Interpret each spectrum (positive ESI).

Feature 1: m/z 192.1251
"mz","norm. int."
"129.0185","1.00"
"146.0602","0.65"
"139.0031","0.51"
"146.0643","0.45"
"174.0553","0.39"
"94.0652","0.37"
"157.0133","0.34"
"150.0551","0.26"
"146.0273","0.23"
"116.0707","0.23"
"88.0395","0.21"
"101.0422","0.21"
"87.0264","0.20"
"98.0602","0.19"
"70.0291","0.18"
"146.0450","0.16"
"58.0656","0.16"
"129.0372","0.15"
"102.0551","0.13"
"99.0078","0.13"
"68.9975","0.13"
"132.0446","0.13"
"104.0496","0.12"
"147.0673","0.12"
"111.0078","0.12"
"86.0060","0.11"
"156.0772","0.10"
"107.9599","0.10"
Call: By mass alone: 116.0707 C5H10NO2+, 102.0551 C4H8NO2+, 88.0395 C3H6NO2+, 58.0656 C3H8N+. It comes off at 0.5 min.

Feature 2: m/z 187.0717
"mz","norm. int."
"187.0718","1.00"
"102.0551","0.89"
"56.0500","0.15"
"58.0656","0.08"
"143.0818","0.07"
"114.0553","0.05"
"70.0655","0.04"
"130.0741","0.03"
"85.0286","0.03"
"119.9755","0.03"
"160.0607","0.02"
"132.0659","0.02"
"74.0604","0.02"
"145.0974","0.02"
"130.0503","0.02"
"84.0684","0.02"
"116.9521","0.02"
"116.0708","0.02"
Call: Best ion formula, uncertain: C7H11N2O4+. It comes off at 1.8 min.
Peak formulas, by exact mass: 56.0500: C3H6N+ | 58.0656: C3H8N+ | 70.0655: C4H8N+ | 102.0551: C4H8NO2+ (loss of C3H3NO2) | 114.0553: C5H8NO2+ (loss of C2H3NO2) | 143.0818: C6H11N2O2+ (loss of CO2) | 187.0718: precursor
Ranked candidates for C7H11N2O4 [M]+: O=C(O)C[N+]1(CC(=O)O)C=NCC1 (11%) | other (89%)

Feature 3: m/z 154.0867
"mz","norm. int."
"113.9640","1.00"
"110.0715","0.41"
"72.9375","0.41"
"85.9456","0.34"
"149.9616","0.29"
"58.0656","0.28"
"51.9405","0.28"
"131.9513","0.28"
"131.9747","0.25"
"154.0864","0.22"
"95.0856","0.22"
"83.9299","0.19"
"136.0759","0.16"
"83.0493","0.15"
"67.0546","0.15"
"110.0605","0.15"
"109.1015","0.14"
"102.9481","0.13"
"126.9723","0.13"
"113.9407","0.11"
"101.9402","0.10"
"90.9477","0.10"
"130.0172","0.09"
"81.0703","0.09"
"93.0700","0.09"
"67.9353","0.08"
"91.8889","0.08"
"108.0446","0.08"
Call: Best ion formula, uncertain: C8H12NO2+. This spectrum alone may not be enough to confirm it. Some main peaks are unassigned, so the spectrum may be mixed. It comes off at 1.8 min.

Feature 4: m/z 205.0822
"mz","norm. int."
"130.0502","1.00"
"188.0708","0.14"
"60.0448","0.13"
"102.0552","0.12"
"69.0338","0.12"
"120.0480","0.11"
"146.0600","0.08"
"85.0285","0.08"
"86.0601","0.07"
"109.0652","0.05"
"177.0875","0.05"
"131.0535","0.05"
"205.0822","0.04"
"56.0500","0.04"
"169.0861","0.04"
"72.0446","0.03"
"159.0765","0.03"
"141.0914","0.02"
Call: Best ion formula, uncertain: C7H13N2O5+. Likely class: Carboxylic acids and derivatives. It comes off at 1.8 min.
Peak formulas, by exact mass: 56.0500: C3H6N+ | 60.0448: C2H6NO+ | 69.0338: C4H5O+ | 85.0285: C4H5O2+ | 86.0601: C4H8NO+ | 102.0552: C4H8NO2+ | 130.0502: C5H8NO3+ (loss of C2H5NO2) | 177.0875: C6H13N2O4+ (loss of CO) | 205.0822: precursor

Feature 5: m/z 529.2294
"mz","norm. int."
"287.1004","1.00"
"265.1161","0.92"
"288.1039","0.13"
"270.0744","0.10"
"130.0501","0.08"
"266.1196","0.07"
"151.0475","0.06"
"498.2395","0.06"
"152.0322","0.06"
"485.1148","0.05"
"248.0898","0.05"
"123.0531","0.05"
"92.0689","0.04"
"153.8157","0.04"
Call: Best ion formula, uncertain: C26H33N4O8+. It comes off at 2.0 min.
Peak formulas, by exact mass: 130.0501: C5H8NO3+ | 287.1004: C12H17NO7+•

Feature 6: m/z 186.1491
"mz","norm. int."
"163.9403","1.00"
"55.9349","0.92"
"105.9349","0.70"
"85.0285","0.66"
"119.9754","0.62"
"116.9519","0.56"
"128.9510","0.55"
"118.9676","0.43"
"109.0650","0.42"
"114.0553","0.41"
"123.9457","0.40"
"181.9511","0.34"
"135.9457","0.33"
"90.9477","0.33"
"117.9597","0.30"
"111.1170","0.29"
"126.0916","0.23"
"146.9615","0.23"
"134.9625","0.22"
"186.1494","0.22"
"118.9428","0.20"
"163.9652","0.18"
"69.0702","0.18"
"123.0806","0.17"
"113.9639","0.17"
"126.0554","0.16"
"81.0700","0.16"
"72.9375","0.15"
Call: Best ion formula, uncertain: C10H20NO2+. Some main peaks are unassigned, so the spectrum may be mixed. It comes off at 2.3 min.

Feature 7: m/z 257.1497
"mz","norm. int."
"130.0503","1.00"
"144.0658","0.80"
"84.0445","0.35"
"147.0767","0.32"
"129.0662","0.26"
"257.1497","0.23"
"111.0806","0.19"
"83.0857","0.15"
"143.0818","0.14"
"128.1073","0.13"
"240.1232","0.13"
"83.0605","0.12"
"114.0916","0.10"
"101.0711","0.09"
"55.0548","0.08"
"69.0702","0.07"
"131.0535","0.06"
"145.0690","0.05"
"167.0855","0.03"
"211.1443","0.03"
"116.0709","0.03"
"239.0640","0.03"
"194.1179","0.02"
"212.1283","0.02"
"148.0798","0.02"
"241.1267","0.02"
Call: [M+H]+ of C12H20N2O4; a weak lead is 5-amino-2-(hept-2-enoylamino)-5-oxopentanoic acid, CCCCC=CC(=O)NC(CCC(N)=O)C(=O)O or something close to it. This structure is predicted, not taken from a compound database. Likely class: Carboxylic acids and derivatives. It comes off at 2.6 min.
Peak formulas, by exact mass: 55.0548: C4H7+ | 69.0702: C5H9+ | 83.0605: C4H7N2+ | 83.0857: C6H11+ | 84.0445: C4H6NO+ | 101.0711: C4H9N2O+ | 111.0806: C7H11O+ | 114.0916: C6H12NO+ | 128.1073: C7H14NO+ | 129.0662: C5H9N2O2+ | 130.0503: C5H8NO3+ | 143.0818: C6H11N2O2+ | 144.0658: C6H10NO3+ | 147.0767: C5H11N2O3+ | 240.1232: C12H18NO4+ (loss of NH3) | 257.1497: precursor
Ranked candidates for C12H20N2O4 [M+H]+: 5-amino-2-(hept-2-enoylamino)-5-oxopentanoic acid, CCCCC=CC(=O)NC(CCC(N)=O)C(=O)O (in silico) (69%) | N(2)-[(2E)-3-methylhex-2-enoyl]-glutamine, CCCC(C)=CC(=O)NC(CCC(N)=O)C(=O)O (14%) | other (17%)

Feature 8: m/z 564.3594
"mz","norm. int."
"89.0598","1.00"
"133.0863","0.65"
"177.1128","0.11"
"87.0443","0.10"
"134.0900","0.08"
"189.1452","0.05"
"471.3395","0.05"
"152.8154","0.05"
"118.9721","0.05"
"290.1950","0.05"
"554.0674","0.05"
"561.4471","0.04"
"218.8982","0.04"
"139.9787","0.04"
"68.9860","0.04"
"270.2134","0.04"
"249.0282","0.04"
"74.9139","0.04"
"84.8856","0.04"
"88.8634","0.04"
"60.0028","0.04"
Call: [M+NH4]+ of C24H50O13; best candidate, uncertain: dodecaethylene glycol, OCCOCCOCCOCCOCCOCCOCCOCCOCCOCCOCCOCCO. A better scan would help confirm this. It comes off at 2.7 min.
Peak formulas, by exact mass: 87.0443: C4H7O2+ | 89.0598: C4H9O2+ | 133.0863: C6H13O3+ | 177.1128: C8H17O4+
Ranked candidates for C24H50O13 [M+NH4]+: dodecaethylene glycol, OCCOCCOCCOCCOCCOCCOCCOCCOCCOCCOCCOCCO (53%) | other (47%)

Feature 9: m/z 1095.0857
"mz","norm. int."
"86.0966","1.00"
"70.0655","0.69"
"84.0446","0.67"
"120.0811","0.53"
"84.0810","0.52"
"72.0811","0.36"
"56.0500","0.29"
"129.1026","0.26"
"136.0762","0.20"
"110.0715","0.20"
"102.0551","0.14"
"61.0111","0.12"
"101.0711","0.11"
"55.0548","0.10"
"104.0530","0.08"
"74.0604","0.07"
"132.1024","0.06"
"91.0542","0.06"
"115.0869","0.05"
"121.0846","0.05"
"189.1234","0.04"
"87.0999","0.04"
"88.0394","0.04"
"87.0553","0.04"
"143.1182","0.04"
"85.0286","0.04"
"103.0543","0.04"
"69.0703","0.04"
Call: By mass alone: 136.0762 C8H10NO+, 132.1024 C6H14NO2+, 129.1026 C6H13N2O+, 120.0811 C8H10N+, 115.0869 C5H11N2O+, 110.0715 C5H8N3+, 102.0551 C4H8NO2+, 101.0711 C4H9N2O+, 91.0542 C7H7+, 86.0966 C5H12N+, 84.0810 C5H10N+, 84.0446 C4H6NO+, 74.0604 C3H8NO+, 72.0811 C4H10N+, 70.0655 C4H8N+, 56.0500 C3H6N+, 55.0548 C4H7+. It comes off at 3.7 min.

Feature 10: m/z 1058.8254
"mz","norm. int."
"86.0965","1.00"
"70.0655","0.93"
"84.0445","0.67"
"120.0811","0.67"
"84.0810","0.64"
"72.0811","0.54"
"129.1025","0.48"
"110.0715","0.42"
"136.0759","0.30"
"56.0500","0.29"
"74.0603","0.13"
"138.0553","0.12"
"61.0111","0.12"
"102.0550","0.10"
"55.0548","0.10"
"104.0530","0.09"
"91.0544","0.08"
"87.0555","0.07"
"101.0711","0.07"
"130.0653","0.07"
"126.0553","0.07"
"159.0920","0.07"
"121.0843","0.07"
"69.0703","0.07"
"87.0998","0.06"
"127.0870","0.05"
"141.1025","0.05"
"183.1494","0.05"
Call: By mass alone: 159.0920 C10H11N2+, 138.0553 C7H8NO2+, 136.0759 C8H10NO+, 130.0653 C9H8N+, 129.1025 C6H13N2O+, 127.0870 C6H11N2O+, 126.0553 C6H8NO2+, 120.0811 C8H10N+, 110.0715 C5H8N3+, 102.0550 C4H8NO2+, 101.0711 C4H9N2O+, 91.0544 C7H7+, 87.0555 C3H7N2O+, 86.0965 C5H12N+, 84.0810 C5H10N+, 84.0445 C4H6NO+, 74.0603 C3H8NO+, 72.0811 C4H10N+, 70.0655 C4H8N+, 69.0703 C5H9+, 56.0500 C3H6N+, 55.0548 C4H7+. It comes off at 3.8 min.

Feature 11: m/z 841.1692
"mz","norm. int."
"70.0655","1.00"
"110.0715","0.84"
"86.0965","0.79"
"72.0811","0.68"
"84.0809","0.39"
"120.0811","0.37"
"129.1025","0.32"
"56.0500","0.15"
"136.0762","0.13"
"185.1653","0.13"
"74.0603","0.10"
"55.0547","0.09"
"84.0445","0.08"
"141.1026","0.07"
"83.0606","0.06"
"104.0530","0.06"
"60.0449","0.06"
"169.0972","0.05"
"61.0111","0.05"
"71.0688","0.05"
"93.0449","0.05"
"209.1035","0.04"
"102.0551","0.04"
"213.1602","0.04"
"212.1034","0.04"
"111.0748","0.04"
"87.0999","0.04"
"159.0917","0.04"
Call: By mass alone: 169.0972 C8H13N2O2+, 141.1026 C7H13N2O+, 136.0762 C8H10NO+, 129.1025 C6H13N2O+, 120.0811 C8H10N+, 110.0715 C5H8N3+, 86.0965 C5H12N+, 84.0809 C5H10N+, 84.0445 C4H6NO+, 83.0606 C4H7N2+, 74.0603 C3H8NO+, 72.0811 C4H10N+, 70.0655 C4H8N+, 60.0449 C2H6NO+, 56.0500 C3H6N+, 55.0547 C4H7+. It comes off at 3.8 min.

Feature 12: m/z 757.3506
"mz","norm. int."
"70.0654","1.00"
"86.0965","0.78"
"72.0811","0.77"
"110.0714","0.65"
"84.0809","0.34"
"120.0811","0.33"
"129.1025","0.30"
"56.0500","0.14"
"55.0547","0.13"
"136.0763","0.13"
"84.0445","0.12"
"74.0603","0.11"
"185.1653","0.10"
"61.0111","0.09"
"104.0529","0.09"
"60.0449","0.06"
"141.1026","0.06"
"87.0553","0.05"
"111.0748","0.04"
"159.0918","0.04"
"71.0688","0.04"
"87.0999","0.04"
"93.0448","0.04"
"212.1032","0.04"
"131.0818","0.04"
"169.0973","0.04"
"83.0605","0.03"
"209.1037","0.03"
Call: By mass alone: 141.1026 C7H13N2O+, 136.0763 C8H10NO+, 129.1025 C6H13N2O+, 120.0811 C8H10N+, 110.0714 C5H8N3+, 86.0965 C5H12N+, 84.0809 C5H10N+, 84.0445 C4H6NO+, 74.0603 C3H8NO+, 72.0811 C4H10N+, 70.0654 C4H8N+, 60.0449 C2H6NO+, 56.0500 C3H6N+, 55.0547 C4H7+. Formula candidates: C34H53N4O15+ 0.10. It comes off at 4.0 min.

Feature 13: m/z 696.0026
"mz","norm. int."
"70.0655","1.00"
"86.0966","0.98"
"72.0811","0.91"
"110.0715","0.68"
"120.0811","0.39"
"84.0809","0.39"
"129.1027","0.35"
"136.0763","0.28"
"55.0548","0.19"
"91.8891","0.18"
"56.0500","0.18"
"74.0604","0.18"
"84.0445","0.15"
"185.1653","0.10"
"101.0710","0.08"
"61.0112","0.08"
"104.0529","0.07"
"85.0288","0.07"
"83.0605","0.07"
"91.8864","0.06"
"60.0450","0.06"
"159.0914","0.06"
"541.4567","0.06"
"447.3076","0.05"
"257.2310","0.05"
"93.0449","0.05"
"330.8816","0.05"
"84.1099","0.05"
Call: By mass alone: 136.0763 C8H10NO+, 129.1027 C6H13N2O+, 120.0811 C8H10N+, 110.0715 C5H8N3+, 101.0710 C4H9N2O+, 93.0449 C5H5N2+, 86.0966 C5H12N+, 85.0288 C4H5O2+, 84.0809 C5H10N+, 84.0445 C4H6NO+, 83.0605 C4H7N2+, 74.0604 C3H8NO+, 72.0811 C4H10N+, 70.0655 C4H8N+, 56.0500 C3H6N+, 55.0548 C4H7+. It comes off at 4.0 min.

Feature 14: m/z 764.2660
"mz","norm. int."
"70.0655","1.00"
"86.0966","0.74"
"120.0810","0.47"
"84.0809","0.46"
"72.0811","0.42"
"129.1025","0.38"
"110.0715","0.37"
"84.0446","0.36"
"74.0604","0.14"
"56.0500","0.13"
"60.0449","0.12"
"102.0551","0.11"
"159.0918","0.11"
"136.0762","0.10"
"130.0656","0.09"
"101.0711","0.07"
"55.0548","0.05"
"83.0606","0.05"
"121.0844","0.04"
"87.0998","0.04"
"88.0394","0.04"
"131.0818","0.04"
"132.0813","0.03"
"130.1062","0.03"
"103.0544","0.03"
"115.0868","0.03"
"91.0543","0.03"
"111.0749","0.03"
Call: By mass alone: 159.0918 C10H11N2+, 136.0762 C8H10NO+, 130.0656 C9H8N+, 129.1025 C6H13N2O+, 120.0810 C8H10N+, 110.0715 C5H8N3+, 102.0551 C4H8NO2+, 101.0711 C4H9N2O+, 86.0966 C5H12N+, 84.0809 C5H10N+, 84.0446 C4H6NO+, 74.0604 C3H8NO+, 72.0811 C4H10N+, 70.0655 C4H8N+, 60.0449 C2H6NO+, 56.0500 C3H6N+, 55.0548 C4H7+. It comes off at 4.3 min.

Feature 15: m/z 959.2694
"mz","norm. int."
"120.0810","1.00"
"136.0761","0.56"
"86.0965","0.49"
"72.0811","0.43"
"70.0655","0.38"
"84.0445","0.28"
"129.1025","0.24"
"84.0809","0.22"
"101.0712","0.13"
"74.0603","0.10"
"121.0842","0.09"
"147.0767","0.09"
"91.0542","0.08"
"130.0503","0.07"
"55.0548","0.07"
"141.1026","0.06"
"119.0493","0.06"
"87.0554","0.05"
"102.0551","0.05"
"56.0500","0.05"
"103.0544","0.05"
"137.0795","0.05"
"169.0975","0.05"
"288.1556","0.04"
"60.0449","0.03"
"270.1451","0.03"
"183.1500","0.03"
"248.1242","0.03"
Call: By mass alone: 147.0767 C5H11N2O3+, 141.1026 C7H13N2O+, 136.0761 C8H10NO+, 130.0503 C5H8NO3+, 129.1025 C6H13N2O+, 120.0810 C8H10N+, 102.0551 C4H8NO2+, 101.0712 C4H9N2O+, 91.0542 C7H7+, 87.0554 C3H7N2O+, 86.0965 C5H12N+, 84.0809 C5H10N+, 84.0445 C4H6NO+, 74.0603 C3H8NO+, 72.0811 C4H10N+, 70.0655 C4H8N+, 55.0548 C4H7+. It comes off at 4.6 min.

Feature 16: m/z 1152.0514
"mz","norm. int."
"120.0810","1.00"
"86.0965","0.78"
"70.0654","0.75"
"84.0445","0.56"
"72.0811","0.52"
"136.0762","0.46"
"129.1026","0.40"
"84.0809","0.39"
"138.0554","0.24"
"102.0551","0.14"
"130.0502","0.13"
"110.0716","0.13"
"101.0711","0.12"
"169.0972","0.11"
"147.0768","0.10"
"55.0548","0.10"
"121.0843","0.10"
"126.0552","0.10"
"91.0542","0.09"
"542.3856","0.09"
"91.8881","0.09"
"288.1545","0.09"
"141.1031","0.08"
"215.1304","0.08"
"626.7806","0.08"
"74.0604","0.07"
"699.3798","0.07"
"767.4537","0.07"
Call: By mass alone: 169.0972 C8H13N2O2+, 147.0768 C5H11N2O3+, 138.0554 C7H8NO2+, 136.0762 C8H10NO+, 130.0502 C5H8NO3+, 129.1026 C6H13N2O+, 126.0552 C6H8NO2+, 120.0810 C8H10N+, 110.0716 C5H8N3+, 102.0551 C4H8NO2+, 101.0711 C4H9N2O+, 91.0542 C7H7+, 86.0965 C5H12N+, 84.0809 C5H10N+, 84.0445 C4H6NO+, 74.0604 C3H8NO+, 72.0811 C4H10N+, 70.0654 C4H8N+, 55.0548 C4H7+. It comes off at 4.8 min.

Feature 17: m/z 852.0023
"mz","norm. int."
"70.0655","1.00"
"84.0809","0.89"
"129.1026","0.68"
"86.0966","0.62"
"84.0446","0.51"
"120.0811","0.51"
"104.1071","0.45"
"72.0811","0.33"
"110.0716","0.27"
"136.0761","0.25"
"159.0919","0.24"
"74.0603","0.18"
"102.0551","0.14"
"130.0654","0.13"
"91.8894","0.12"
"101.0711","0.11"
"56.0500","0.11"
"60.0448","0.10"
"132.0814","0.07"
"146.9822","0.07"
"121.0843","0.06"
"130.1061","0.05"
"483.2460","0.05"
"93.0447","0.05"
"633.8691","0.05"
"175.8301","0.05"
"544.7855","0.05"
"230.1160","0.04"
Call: By mass alone: 159.0919 C10H11N2+, 136.0761 C8H10NO+, 132.0814 C9H10N+, 130.0654 C9H8N+, 129.1026 C6H13N2O+, 120.0811 C8H10N+, 110.0716 C5H8N3+, 104.1071 C5H14NO+, 102.0551 C4H8NO2+, 101.0711 C4H9N2O+, 86.0966 C5H12N+, 84.0809 C5H10N+, 84.0446 C4H6NO+, 74.0603 C3H8NO+, 72.0811 C4H10N+, 70.0655 C4H8N+, 60.0448 C2H6NO+, 56.0500 C3H6N+. It comes off at 5.0 min.

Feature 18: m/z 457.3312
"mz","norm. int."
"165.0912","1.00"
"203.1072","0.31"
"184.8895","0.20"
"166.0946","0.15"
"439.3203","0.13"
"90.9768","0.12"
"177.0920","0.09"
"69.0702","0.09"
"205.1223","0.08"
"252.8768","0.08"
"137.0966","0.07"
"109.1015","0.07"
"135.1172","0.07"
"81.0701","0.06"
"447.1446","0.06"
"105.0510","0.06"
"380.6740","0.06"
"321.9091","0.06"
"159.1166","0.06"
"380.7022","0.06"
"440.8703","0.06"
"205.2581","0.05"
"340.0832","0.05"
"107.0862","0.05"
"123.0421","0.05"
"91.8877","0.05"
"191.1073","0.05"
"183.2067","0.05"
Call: [M+H]+ of C29H44O4; a weak lead is CC(=CCCC(C)=CCCC1(C)CCc2c(C)c(O)c(C)c(C)c2O1)CCC=C(CO)CO or something close to it. Likely class: Prenol lipids. It comes off at 5.4 min.
Peak formulas, by exact mass: 69.0702: C5H9+ | 81.0701: C6H9+ | 107.0862: C8H11+ | 109.1015: C8H13+ | 135.1172: C10H15+ | 137.0966: C9H13O+ | 159.1166: C12H15+ | 165.0912: C10H13O2+ | 177.0920: C11H13O2+ | 191.1073: C12H15O2+ | 203.1072: C13H15O2+ | 205.1223: C13H17O2+ | 439.3203: C29H43O3+ (loss of H2O)
Ranked candidates for C29H44O4 [M+H]+: CC(=CCCC(C)=CCCC1(C)CCc2c(C)c(O)c(C)c(C)c2O1)CCC=C(CO)CO (40%) | other (60%)

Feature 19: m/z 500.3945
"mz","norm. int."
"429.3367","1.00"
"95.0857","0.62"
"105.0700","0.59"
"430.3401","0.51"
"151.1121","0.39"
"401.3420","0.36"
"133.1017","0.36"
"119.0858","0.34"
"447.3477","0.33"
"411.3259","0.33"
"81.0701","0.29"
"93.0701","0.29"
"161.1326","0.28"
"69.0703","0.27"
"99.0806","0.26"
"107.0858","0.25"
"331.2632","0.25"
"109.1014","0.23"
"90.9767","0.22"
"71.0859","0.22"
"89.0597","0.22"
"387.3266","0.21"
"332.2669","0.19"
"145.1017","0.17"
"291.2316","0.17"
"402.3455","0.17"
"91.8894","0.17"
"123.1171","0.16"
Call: Ion C28H54NO6+, likely [M+NH4]+ of C28H50O6; structure open. It comes off at 5.5 min.
Peak formulas, by exact mass: 69.0703: C5H9+ | 71.0859: C5H11+ | 81.0701: C6H9+ | 93.0701: C7H9+ | 95.0857: C7H11+ | 99.0806: C6H11O+ | 105.0700: C8H9+ | 107.0858: C8H11+ | 109.1014: C8H13+ | 119.0858: C9H11+ | 123.1171: C9H15+ | 133.1017: C10H13+ | 145.1017: C11H13+ | 151.1121: C10H15O+ | 161.1326: C12H17+ | 387.3266: C26H43O2+ | 401.3420: C27H45O2+ (loss of CH9NO4) | 411.3259: C28H43O2+ (loss of H11NO4) | 429.3367: C28H45O3+ (loss of H9NO3) | 447.3477: C28H47O4+ (loss of 2 H2O + NH3)

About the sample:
Organism: Homo sapiens
Mass spectrometer: Q Exactive
Study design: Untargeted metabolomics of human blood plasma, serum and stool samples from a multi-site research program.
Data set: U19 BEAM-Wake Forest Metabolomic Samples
